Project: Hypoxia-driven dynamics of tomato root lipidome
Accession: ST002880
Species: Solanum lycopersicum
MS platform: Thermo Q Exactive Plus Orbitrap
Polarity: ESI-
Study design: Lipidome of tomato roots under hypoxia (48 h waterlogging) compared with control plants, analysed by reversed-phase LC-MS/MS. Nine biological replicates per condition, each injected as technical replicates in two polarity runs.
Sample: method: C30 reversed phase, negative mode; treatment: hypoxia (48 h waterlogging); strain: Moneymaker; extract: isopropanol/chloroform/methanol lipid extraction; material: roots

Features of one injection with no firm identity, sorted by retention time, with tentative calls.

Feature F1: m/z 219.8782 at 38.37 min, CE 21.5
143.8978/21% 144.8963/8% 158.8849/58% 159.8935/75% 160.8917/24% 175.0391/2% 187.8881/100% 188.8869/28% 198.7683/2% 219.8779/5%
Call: Likely inorganic or metal-containing ion.

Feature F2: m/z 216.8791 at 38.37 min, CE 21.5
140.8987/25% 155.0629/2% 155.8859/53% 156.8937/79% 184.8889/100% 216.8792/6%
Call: Likely inorganic or metal-containing ion.

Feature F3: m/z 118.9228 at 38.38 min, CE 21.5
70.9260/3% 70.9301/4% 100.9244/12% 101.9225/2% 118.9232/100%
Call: Likely inorganic or metal-containing ion. The spectrum may be mixed.

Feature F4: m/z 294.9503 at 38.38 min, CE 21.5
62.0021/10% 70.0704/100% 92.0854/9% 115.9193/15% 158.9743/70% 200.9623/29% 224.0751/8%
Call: Likely inorganic or metal-containing ion.

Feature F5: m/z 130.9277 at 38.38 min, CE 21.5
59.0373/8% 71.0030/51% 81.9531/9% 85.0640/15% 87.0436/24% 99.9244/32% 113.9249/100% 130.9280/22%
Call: Likely inorganic or metal-containing ion. The spectrum may be mixed.

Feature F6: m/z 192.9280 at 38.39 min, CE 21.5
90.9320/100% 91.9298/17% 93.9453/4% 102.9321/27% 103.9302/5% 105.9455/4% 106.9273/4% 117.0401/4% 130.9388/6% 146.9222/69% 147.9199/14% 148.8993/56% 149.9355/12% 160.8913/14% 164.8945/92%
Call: Likely inorganic or metal-containing ion. The spectrum may be mixed.

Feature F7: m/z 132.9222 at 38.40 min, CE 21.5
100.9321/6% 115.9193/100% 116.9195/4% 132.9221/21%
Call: Likely inorganic or metal-containing ion. This scan alone may not settle the call.

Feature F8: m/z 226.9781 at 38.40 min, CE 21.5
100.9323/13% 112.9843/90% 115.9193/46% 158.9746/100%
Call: Likely inorganic or metal-containing ion.

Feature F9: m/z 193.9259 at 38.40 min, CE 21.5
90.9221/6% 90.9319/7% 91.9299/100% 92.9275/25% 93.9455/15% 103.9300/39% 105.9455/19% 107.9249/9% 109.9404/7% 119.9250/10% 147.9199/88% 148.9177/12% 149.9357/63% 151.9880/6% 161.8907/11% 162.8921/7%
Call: Likely inorganic or metal-containing ion.

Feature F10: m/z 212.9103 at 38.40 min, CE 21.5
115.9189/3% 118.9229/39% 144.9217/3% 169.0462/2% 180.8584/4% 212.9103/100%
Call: Likely inorganic or metal-containing ion. This scan alone may not settle the call.

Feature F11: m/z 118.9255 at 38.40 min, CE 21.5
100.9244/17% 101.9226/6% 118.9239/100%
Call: Likely inorganic or metal-containing ion. This scan alone may not settle the call. The spectrum may be mixed.

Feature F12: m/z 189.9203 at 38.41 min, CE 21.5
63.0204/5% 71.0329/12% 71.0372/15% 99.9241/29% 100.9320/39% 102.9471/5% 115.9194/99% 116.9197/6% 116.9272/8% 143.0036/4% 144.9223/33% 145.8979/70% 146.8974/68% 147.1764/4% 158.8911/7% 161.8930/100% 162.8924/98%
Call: Likely inorganic or metal-containing ion.

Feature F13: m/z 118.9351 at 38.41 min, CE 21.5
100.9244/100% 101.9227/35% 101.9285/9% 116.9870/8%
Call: Likely inorganic or metal-containing ion. The spectrum may be mixed.

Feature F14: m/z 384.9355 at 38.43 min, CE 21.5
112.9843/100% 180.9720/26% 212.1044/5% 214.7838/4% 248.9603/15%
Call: Likely salt cluster ion: C6O6F9Na2-.

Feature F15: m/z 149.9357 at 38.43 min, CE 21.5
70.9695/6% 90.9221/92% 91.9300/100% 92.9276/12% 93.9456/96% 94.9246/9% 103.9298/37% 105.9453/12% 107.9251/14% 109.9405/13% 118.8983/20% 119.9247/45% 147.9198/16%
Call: Likely inorganic or metal-containing ion.

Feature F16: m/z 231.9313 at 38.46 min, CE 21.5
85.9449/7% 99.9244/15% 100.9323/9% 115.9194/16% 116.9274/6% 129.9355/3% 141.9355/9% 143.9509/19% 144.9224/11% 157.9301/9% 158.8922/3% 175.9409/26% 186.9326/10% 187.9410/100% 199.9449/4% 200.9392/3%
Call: Likely inorganic or metal-containing ion.
